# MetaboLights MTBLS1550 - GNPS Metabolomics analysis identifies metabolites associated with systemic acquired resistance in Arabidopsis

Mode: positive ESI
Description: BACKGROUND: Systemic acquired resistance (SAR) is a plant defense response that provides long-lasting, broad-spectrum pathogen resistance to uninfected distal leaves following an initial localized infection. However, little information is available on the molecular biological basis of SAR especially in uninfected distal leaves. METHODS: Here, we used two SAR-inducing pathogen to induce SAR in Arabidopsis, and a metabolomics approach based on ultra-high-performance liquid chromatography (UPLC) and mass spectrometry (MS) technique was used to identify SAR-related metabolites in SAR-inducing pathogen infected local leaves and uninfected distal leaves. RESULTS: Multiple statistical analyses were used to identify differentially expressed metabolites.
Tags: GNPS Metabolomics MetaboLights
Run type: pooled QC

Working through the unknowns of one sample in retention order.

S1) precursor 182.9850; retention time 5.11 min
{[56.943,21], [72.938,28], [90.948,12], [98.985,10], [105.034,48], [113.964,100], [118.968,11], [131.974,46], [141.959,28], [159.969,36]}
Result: Likely inorganic or metal-containing ion. Estimated probability 0.80.

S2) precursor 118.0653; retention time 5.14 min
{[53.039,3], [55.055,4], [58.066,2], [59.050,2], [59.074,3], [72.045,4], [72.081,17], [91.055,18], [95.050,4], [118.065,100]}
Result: Tentative composition C8H8N+.

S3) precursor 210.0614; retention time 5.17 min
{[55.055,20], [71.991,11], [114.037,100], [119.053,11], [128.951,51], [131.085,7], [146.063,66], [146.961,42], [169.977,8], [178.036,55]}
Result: C7H16NO2S2+; most likely C7H15NO2S2 as [M+H]+. No structure assigned. This scan alone may not settle the call. Estimated probability 0.87.
Assigned peaks: m/z 55.055 C4H7+; m/z 71.991 C2H2NS+; m/z 114.037 C5H8NS+ (loss of C2H8O2S); m/z 119.053 C5H11OS+ (loss of C2H5NOS); m/z 146.063 C6H12NOS+ (loss of CH4OS); m/z 178.036 C6H12NOS2+ (loss of CH4O)
